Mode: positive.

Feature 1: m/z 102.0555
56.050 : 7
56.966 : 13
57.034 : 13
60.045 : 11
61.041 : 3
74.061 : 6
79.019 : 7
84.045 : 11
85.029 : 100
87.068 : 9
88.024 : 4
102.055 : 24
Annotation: Likely formula C4H7NO2 ([M+H]+, ion C4H8NO2+). RT = 5.9 min.
Structure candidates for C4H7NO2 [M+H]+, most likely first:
- 27% Acetoacetamide, CC(=O)CC(N)=O
- 73% something else
Peak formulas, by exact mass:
- m/z 56.050 C3H6N+ loss of CH2O2
- m/z 57.034 C3H5O+ loss of CH3NO
- m/z 60.045 C2H6NO+ loss of C2H2O
- m/z 74.061 C3H8NO+ loss of CO
- m/z 84.045 C4H6NO+ loss of H2O
- m/z 85.029 C4H5O2+ loss of NH3
- m/z 102.055 precursor

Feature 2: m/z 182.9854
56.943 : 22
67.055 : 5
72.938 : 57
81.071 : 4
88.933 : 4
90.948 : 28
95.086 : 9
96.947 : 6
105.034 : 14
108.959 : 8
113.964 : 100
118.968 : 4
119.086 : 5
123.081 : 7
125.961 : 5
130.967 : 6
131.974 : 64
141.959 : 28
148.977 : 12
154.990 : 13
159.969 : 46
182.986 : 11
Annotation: Reads as inorganic or metal-containing ion. A better scan would help confirm this. RT = 5.9 min

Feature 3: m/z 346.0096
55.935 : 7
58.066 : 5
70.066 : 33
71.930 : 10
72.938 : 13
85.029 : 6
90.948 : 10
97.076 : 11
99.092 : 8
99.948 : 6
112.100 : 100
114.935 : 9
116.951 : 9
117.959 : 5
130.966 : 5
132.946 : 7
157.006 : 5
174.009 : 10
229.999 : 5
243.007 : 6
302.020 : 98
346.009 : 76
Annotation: Probably not a sample metabolite as such: iron adduct ion, FeC10H14N2O8+. RT = 5.9 min

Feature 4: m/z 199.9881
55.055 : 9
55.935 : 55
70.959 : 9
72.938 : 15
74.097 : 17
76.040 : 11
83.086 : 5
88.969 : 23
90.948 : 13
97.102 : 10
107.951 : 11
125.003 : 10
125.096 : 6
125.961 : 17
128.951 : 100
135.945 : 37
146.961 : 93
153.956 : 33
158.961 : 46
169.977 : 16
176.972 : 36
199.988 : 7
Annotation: Reads as inorganic or metal-containing ion. RT = 5.9 min

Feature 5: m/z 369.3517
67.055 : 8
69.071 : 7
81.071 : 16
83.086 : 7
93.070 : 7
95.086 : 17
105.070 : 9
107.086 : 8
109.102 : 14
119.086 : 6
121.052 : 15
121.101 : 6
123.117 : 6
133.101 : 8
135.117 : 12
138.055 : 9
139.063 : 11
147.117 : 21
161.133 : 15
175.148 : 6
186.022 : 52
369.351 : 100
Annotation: Tentative composition C27H45+. RT = 6.0 min.
Peak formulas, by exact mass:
- m/z 67.055 C5H7+
- m/z 69.071 C5H9+
- m/z 81.071 C6H9+
- m/z 83.086 C6H11+
- m/z 93.070 C7H9+
- m/z 95.086 C7H11+
- m/z 105.070 C8H9+
- m/z 107.086 C8H11+
- m/z 109.102 C8H13+
- m/z 119.086 C9H11+
- m/z 121.101 C9H13+
- m/z 123.117 C9H15+
- m/z 133.101 C10H13+
- m/z 135.117 C10H15+
- m/z 147.117 C11H15+
- m/z 161.133 C12H17+
- m/z 175.148 C13H19+
- m/z 369.351 precursor

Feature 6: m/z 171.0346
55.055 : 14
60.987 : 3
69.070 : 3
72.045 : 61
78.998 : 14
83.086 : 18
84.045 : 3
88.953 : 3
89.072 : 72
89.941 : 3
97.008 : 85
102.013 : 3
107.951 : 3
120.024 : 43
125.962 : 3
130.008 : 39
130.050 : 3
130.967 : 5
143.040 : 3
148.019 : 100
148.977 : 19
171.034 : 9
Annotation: No annotation. RT = 6.0 min

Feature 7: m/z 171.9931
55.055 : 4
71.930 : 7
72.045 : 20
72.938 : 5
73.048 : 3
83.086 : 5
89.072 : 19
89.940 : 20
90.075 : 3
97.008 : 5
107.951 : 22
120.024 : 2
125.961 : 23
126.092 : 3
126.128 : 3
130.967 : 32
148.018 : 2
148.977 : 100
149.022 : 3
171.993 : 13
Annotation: Reads as inorganic or metal-containing ion. RT = 6.0 min

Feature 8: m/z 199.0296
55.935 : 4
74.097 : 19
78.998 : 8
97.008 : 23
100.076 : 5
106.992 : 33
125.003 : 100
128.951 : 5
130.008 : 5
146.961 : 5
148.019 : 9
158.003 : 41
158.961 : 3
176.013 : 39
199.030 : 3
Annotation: Not annotated. RT = 6.0 min

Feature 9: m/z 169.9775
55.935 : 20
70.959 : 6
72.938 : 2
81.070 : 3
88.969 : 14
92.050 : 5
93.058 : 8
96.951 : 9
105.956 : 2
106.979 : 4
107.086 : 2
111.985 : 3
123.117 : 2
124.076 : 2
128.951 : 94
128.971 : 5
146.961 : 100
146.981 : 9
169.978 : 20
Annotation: Reads as inorganic or metal-containing ion. RT = 6.0 min

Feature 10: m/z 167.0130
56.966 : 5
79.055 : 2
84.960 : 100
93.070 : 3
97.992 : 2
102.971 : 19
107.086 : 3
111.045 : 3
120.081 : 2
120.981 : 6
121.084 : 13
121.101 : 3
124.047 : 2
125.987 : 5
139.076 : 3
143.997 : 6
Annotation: Probably not a sample metabolite as such: calcium adduct ion, CaC5H7N2O2+. RT = 6.0 min

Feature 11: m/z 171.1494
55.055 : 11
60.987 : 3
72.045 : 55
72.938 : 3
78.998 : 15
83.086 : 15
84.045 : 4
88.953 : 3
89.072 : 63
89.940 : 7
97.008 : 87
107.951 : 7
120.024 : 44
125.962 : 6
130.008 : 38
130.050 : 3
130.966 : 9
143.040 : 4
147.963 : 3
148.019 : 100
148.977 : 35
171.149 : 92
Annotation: Likely formula C9H18N2O ([M+H]+, ion C9H19N2O+). Some main peaks are unassigned, so the spectrum may be mixed. RT = 6.0 min

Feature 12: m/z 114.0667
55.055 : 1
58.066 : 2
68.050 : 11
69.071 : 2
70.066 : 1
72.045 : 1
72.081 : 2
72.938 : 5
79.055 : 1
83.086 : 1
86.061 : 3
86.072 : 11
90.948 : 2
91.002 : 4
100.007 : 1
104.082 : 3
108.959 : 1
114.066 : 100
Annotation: Ion formula C4H8N3O+; adduct and structure open. A better scan would help confirm this. RT = 6.0 min

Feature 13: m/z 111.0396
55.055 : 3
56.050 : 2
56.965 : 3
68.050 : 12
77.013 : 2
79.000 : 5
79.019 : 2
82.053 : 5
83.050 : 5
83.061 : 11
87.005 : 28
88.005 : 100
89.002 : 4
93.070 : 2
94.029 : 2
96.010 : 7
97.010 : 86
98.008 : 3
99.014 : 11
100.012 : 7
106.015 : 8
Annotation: Unassigned. RT = 6.0 min

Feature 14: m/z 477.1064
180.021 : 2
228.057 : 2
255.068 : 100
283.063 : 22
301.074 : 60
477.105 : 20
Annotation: Tentatively CN1C(=O)C(OC2OC(C(=O)O)C(O)C(O)C2O)N=C(c2ccccc2)c2cc(Cl)ccc21 or a related isomer (C22H21ClN2O8, [M+H]+). Class: Organooxygen compounds. RT = 6.0 min.
Structure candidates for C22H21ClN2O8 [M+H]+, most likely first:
- 70% CN1C(=O)C(OC2OC(C(=O)O)C(O)C(O)C2O)N=C(c2ccccc2)c2cc(Cl)ccc21
- 30% something else
Peak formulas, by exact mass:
- m/z 301.074 C19H11NO3+•
- m/z 477.105 precursor

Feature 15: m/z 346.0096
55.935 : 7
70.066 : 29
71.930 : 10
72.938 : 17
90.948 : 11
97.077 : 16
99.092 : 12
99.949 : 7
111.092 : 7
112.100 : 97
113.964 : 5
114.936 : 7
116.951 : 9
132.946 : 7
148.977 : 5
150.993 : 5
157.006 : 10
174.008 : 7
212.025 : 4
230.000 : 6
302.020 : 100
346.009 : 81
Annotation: Probably not a sample metabolite as such: iron adduct ion, FeC10H14N2O8+. RT = 6.0 min

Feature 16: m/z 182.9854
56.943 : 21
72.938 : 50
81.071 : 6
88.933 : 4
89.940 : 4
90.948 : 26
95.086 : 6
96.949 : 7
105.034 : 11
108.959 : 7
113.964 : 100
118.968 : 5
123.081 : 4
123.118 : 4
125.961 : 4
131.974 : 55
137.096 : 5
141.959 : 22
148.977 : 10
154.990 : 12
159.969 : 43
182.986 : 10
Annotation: Reads as inorganic or metal-containing ion. A better scan would help confirm this. RT = 6.0 min

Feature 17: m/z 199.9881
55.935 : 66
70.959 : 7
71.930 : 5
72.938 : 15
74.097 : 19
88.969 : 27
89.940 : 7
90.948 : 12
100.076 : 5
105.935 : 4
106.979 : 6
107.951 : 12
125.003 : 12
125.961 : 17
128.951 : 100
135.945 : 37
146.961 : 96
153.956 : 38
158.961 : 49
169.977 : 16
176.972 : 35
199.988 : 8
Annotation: Reads as inorganic or metal-containing ion. RT = 6.0 min

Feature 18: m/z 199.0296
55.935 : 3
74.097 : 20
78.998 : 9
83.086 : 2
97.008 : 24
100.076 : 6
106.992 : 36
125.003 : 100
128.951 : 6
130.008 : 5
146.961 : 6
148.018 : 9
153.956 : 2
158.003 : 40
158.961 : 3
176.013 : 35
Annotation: No annotation. RT = 6.1 min

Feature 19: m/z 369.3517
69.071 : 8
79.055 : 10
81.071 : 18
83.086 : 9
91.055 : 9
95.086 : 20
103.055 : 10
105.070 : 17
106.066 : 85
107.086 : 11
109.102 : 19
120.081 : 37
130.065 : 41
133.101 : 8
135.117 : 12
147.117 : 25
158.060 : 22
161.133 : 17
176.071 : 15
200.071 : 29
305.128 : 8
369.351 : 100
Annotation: Low-mass fragments fit 161.133 C12H17+, 130.065 C9H8N+, 120.081 C8H10N+, 109.102 C8H13+, 107.086 C8H11+, 106.066 C7H8N+, 105.070 C8H9+, 103.055 C8H7+, 95.086 C7H11+, 91.055 C7H7+, 83.086 C6H11+, 81.071 C6H9+, 79.055 C6H7+, 69.071 C5H9+. Often a marker: 130.065 (indole methylene), 120.081 (phenylalanine immonium); isomers are possible. RT = 6.1 min

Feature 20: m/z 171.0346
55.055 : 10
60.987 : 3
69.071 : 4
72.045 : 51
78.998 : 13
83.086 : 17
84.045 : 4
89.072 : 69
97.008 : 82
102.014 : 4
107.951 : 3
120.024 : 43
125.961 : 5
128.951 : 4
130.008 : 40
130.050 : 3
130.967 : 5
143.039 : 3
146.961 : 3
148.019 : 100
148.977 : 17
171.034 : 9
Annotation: No confident match or formula. RT = 6.1 min

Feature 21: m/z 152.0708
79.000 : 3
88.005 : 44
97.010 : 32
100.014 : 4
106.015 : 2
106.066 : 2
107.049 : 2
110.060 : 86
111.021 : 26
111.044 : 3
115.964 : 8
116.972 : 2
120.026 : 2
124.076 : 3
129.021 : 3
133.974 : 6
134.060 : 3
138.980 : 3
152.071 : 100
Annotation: C8H9NO2, seen as [M+H]+; assigned to Acetaminophen, CC(=O)Nc1ccc(O)cc1. RT = 6.1 min

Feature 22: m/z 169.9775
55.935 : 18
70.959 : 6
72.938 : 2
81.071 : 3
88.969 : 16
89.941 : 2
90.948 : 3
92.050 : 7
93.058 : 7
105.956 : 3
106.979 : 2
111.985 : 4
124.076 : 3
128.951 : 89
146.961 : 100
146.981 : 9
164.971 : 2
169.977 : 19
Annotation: Reads as inorganic or metal-containing ion. RT = 6.1 min

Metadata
Sample origin: Homo sapiens
Study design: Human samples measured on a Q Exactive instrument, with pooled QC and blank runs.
Method: Q Exactive
Data set: data grenoble-08-06-2020-blabla
Accession: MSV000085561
